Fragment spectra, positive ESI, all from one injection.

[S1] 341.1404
323.1292 (999, C20H19O4+ (loss of H2O)), 265.0878 (803, C17H13O3+ (loss of C3H8O2)), 321.1149 (412), 305.1182 (246, C20H17O3+ (loss of 2 H2O)), 293.1180 (215, C19H17O3+ (loss of CH4O2)), 266.0836 (215), 324.1324 (202), 279.0962 (187), 289.0879 (169, C19H13O3+ (loss of CH8O2)), 280.1086 (156)
Result: Likely formula C20H20O5 ([M+H]+, ion C20H21O5+). Confidence 0.81. Elutes at 118 s.
Structure candidates for C20H20O5 [M+H]+, most likely first: Hydranthomycin, COc1cccc2c1C(O)c1ccc3c(c1C2O)C(=O)CC(C)(O)C3: 0.26 | Rubiginone L, COc1cccc2c1C(=O)c1ccc3c(c1C2O)C(O)CC(C)C3O: 0.04 | COc1cccc2c1Cc1c(O)cc3c(c1C2=O)C(O)CC(C)(O)C3: 0.04 | none of these: 0.66

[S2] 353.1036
335.0939 (999, C20H15O5+ (loss of H2O)), 307.1027 (306), 311.0906 (292, C18H15O5+ (loss of C2H2O)), 293.0807 (281, C18H13O4+ (loss of C2H4O2)), 291.0976 (197), 292.0789 (183), 261.0959 (175), 336.0975 (164), 319.0942 (156), 353.1050 (153, C20H17O6+ (precursor))
Result: Likely formula C20H16O6 ([M+H]+, ion C20H17O6+). Confidence 0.83. Elutes at 142 s.

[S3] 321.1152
263.0723 (999, C17H11O3+ (loss of C3H6O)), 279.1031 (431, C18H15O3+ (loss of C2H2O)), 261.0918 (294, C18H13O2+ (loss of C2H4O2)), 264.0774 (293), 260.0845 (278), 237.0900 (231, C16H13O2+ (loss of C4H4O2)), 220.0537 (207), 278.0959 (177), 265.0862 (155, C17H13O3+ (loss of C3H4O)), 235.0755 (101, C16H11O2+ (loss of C4H6O2))
Result: Tentative composition C20H17O4+. May be an in-source fragment. Confidence 0.83. Elutes at 118 s.

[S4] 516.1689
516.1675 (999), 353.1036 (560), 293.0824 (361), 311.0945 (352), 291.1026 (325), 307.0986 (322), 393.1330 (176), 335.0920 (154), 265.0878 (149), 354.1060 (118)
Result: Formula candidates: C26H30NO8S+, score 0.23; C29H26NO8+, score 0.10. Elutes at 117 s.

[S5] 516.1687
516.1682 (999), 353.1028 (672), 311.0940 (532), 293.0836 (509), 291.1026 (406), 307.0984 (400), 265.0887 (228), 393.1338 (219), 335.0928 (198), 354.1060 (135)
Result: Formula candidates: C29H26NO8+, score 0.59. If right, neutral C29H25NO8, [M+H]+. Assuming C29H26NO8+: main product ions: 393.1338 C23H21O6+, 353.1028 C20H17O6+, 335.0928 C20H15O5+, 307.0984 C19H15O4+. Elutes at 108 s.

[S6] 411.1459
291.1033 (999), 293.0833 (843, C18H13O4+), 311.0941 (531, C18H15O5+), 265.0878 (500, C17H13O3+), 307.0980 (495, C19H15O4+), 353.1016 (398, C20H17O6+ (loss of C3H6O)), 269.0830 (286, C16H13O4+), 335.0918 (268, C20H15O5+ (loss of C3H8O2)), 292.0987 (235), 294.0851 (197)
Result: Likely formula C23H22O7 ([M+H]+, ion C23H23O7+). Confidence 0.85. Elutes at 126 s.

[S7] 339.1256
321.1140 (999, C20H17O4+ (loss of H2O)), 293.1182 (652, C19H17O3+ (loss of CH2O2)), 279.1007 (446, C18H15O3+ (loss of C2H4O2)), 261.0925 (433, C18H13O2+ (loss of C2H6O3)), 289.0891 (362, C19H13O3+ (loss of CH6O2)), 297.1146 (315, C18H17O4+ (loss of C2H2O)), 278.0952 (305), 237.0913 (300, C16H13O2+), 322.1170 (286), 266.0622 (268)
Result: Likely formula C20H18O5 ([M+H]+, ion C20H19O5+). Confidence 0.79. Elutes at 127 s.
Structure candidates for C20H18O5 [M+H]+, most likely first: COc1cccc2c1C1Oc3ccc4c(c3C2O1)C(=O)CC(C)(O)C4: 0.04 | 12-deoxo-12-hydroxy-8-O-methyltetrangomycin, COc1cccc2c1C(=O)c1ccc3c(c1C2O)C(=O)CC(C)(O)C3: 0.03 | Donghaecyclinone A, COc1cccc2c1C1Oc3ccc4c(c3C2O1)C(=O)CC(C)C4O: 0.03 | none of these: 0.90

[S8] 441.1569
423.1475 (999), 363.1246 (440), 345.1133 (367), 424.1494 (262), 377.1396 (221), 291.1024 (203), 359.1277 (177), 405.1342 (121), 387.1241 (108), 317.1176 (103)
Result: Precursor loses H2O to 423.1475, 2 H2O to 405.1342, 3 H2O to 387.1241, CH2O2 + H2O to 377.1396. Formula candidates: C24H25O8+, score 0.70; C25H21N4O4+, score 0.16. Assuming C24H25O8+: fragment formulas: 423.1475 C24H23O7+, 405.1342 C24H21O6+, 387.1241 C24H19O5+, 377.1396 C23H21O5+, 363.1246 C22H19O5+, 359.1277 C23H19O4+, 345.1133 C22H17O4+, 317.1176 C21H17O3+. Elutes at 138 s.

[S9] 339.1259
321.1145 (999, C20H17O4+ (loss of H2O)), 293.1187 (411, C19H17O3+ (loss of CH2O2)), 289.0864 (301, C19H13O3+ (loss of CH6O2)), 279.0957 (245), 237.0918 (233, C16H13O2+), 266.0607 (203), 297.1137 (201, C18H17O4+ (loss of C2H2O)), 322.1166 (196), 339.1247 (172, C20H19O5+ (precursor)), 261.0916 (161, C18H13O2+ (loss of C2H6O3))
Result: Likely formula C20H18O5 ([M+H]+, ion C20H19O5+). Confidence 0.80. Elutes at 120 s.
Structure candidates for C20H18O5 [M+H]+, most likely first: COc1cccc2c1C1Oc3ccc4c(c3C2O1)C(=O)CC(C)(O)C4: 0.04 | 12-deoxo-12-hydroxy-8-O-methyltetrangomycin, COc1cccc2c1C(=O)c1ccc3c(c1C2O)C(=O)CC(C)(O)C3: 0.03 | Donghaecyclinone A, COc1cccc2c1C1Oc3ccc4c(c3C2O1)C(=O)CC(C)C4O: 0.03 | none of these: 0.90

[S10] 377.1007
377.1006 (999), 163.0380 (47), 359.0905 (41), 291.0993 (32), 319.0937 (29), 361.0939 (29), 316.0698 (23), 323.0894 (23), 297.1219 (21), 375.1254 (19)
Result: The ion is C20H18NaO6+. Another ion of the same compound would help confirm this. Elutes at 131 s.

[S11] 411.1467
291.1045 (999), 293.0841 (832, C18H13O4+), 307.0986 (556, C19H15O4+), 311.0945 (508, C18H15O5+), 265.0884 (441, C17H13O3+), 353.1038 (418, C20H17O6+ (loss of C3H6O)), 335.0934 (292, C20H15O5+ (loss of C3H8O2)), 269.0835 (280, C16H13O4+), 292.0983 (201), 294.0866 (188)
Result: Likely formula C23H22O7 ([M+H]+, ion C23H23O7+). Confidence 0.85. Elutes at 129 s.

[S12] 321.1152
263.0724 (999, C17H11O3+ (loss of C3H6O)), 260.0855 (424), 279.1031 (389, C18H15O3+ (loss of C2H2O)), 237.0926 (267, C16H13O2+ (loss of C4H4O2)), 261.0909 (257, C18H13O2+ (loss of C2H4O2)), 264.0762 (249), 278.0938 (194), 220.0549 (180), 248.0561 (128), 235.0788 (117)
Result: Tentative composition C20H17O4+. May be an in-source fragment. Confidence 0.83. Elutes at 114 s.

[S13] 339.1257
321.1154 (999, C20H17O4+ (loss of H2O)), 293.1190 (409, C19H17O3+ (loss of CH2O2)), 289.0874 (323, C19H13O3+ (loss of CH6O2)), 237.0923 (274, C16H13O2+), 279.0961 (221), 266.0599 (215), 297.1131 (202, C18H17O4+ (loss of C2H2O)), 261.0927 (194, C18H13O2+ (loss of C2H6O3)), 322.1170 (193), 339.1249 (165, C20H19O5+ (precursor))
Result: Likely formula C20H18O5 ([M+H]+, ion C20H19O5+). Confidence 0.80. Elutes at 123 s.
Structure candidates for C20H18O5 [M+H]+, most likely first: COc1cccc2c1C1Oc3ccc4c(c3C2O1)C(=O)CC(C)(O)C4: 0.04 | 12-deoxo-12-hydroxy-8-O-methyltetrangomycin, COc1cccc2c1C(=O)c1ccc3c(c1C2O)C(=O)CC(C)(O)C3: 0.03 | Donghaecyclinone A, COc1cccc2c1C1Oc3ccc4c(c3C2O1)C(=O)CC(C)C4O: 0.03 | none of these: 0.90

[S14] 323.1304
263.0757 (999), 265.0879 (555, C17H13O3+ (loss of C3H6O)), 273.0937 (493, C19H13O2+ (loss of CH6O2)), 279.1029 (416, C18H15O3+ (loss of C2H4O)), 323.1297 (389, C20H19O4+ (precursor)), 261.0922 (333, C18H13O2+ (loss of C2H6O2)), 305.1202 (330, C20H17O3+ (loss of H2O)), 266.0942 (329), 237.0922 (327, C16H13O2+ (loss of C4H6O2)), 260.0858 (318)
Result: The ion is C20H19O4+. Confidence 0.96. Elutes at 141 s.

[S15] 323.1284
290.0954 (999), 263.0869 (910), 277.1224 (897, C19H17O2+ (loss of CH2O2)), 281.1196 (674, C18H17O3+ (loss of C2H2O)), 279.1014 (667, C18H15O3+ (loss of C2H4O)), 262.0998 (661), 224.0840 (608), 265.0876 (603, C17H13O3+ (loss of C3H6O)), 273.0938 (597, C19H13O2+ (loss of CH6O2)), 305.1205 (570, C20H17O3+ (loss of H2O))
Result: Likely formula C20H18O4 ([M+H]+, ion C20H19O4+). Confidence 0.82. Elutes at 139 s.

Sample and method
Species: Streptomyces sp. QL37
Acquired on: microTOF LC
Preparation in this study: Culture extracts diluted 1:10 and analysed by microTOF LC-MS; media controls diluted 1:10 or 1:100.
Sample metadata: medium: minimal medium (MM); genotype: knockout of lugS
Project: Streptomyces species QL37 standards
